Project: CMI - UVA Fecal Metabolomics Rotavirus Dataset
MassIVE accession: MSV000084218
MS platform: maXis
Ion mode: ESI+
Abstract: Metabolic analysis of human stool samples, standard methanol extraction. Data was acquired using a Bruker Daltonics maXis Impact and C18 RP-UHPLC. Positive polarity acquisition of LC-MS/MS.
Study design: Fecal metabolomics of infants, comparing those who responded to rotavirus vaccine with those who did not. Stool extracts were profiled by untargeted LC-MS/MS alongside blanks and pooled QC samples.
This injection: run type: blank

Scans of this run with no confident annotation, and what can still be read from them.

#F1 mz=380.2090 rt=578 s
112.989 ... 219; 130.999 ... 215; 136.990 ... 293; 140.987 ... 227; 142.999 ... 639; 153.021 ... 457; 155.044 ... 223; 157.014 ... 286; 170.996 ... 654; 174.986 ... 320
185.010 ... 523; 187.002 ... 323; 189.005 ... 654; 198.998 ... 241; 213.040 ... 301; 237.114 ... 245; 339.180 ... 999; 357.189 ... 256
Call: Tentative composition C20H30NO6+. Much of the strong signal is not assigned to this ion.

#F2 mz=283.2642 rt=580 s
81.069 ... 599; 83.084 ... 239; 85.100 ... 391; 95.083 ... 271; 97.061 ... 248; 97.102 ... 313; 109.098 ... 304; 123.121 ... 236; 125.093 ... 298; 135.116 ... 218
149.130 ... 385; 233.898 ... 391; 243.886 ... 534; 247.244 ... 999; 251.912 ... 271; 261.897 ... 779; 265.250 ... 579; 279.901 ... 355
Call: Neutral losses: 2 H2O to 247.244. By mass alone: 97.102 C7H13+, 81.069 C6H9+.

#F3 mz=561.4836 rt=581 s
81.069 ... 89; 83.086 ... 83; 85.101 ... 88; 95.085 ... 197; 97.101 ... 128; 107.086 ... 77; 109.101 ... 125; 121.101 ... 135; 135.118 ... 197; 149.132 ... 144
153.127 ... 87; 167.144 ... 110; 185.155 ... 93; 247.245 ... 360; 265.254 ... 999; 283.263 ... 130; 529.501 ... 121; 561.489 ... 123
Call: Tentative composition C34H66NaO4+. Another ion of the same compound would help confirm this. Estimated probability 0.72.
Peak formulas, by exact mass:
m/z 561.489 precursor
m/z 283.263 C18H35O2+
m/z 265.254 C18H33O+
m/z 167.144 C11H19O+
m/z 153.127 C10H17O+
m/z 149.132 C11H17+
m/z 135.118 C10H15+
m/z 121.101 C9H13+
m/z 109.101 C8H13+
m/z 107.086 C8H11+
m/z 97.101 C7H13+
m/z 95.085 C7H11+
m/z 85.101 C6H13+
m/z 83.086 C6H11+
m/z 81.069 C6H9+

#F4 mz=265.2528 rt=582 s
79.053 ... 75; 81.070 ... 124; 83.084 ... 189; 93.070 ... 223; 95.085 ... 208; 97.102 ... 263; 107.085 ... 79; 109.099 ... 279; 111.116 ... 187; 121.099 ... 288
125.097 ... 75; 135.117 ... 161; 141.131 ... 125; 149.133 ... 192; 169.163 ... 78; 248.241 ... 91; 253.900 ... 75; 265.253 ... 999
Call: Composition C18H33O+; not identified further. May be an in-source fragment.

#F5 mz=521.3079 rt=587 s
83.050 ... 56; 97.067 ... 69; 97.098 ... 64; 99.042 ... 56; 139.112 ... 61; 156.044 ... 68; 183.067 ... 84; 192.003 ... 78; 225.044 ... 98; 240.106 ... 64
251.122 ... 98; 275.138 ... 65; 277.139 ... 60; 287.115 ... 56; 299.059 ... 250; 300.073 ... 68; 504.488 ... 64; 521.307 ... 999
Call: Likely siloxane background ion. A better scan would help confirm this. Estimated probability 0.88.

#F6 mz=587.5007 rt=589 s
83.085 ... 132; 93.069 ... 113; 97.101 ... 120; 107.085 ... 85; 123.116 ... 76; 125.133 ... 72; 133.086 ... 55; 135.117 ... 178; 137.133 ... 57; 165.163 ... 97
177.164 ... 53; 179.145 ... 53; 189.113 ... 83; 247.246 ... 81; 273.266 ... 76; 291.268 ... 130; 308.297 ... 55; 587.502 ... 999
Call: Tentative composition C36H68NaO4+. Another ion of the same compound would help confirm this. Estimated probability 0.84.
Peak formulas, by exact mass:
m/z 587.502 precursor
m/z 189.113 C9H17O4+
m/z 177.164 C13H21+
m/z 137.133 C10H17+
m/z 135.117 C10H15+
m/z 125.133 C9H17+
m/z 123.116 C9H15+
m/z 107.085 C8H11+
m/z 97.101 C7H13+
m/z 93.069 C7H9+
m/z 83.085 C6H11+

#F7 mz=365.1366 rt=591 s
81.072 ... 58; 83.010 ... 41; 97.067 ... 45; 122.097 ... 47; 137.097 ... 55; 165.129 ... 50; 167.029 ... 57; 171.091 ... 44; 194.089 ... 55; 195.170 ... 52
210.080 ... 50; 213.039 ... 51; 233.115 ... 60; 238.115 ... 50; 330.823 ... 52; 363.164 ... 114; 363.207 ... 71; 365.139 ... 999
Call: Tentative composition C20H22NaO5+. A better scan would help confirm this.

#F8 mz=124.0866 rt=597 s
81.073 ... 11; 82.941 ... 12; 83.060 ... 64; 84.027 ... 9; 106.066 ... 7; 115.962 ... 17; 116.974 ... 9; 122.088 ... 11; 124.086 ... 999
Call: Composition C6H10N3+; not identified further. A better scan would help confirm this.

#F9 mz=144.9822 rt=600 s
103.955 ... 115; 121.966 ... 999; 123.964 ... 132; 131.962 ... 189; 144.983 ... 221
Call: Likely inorganic or metal-containing ion. Estimated probability 0.80.
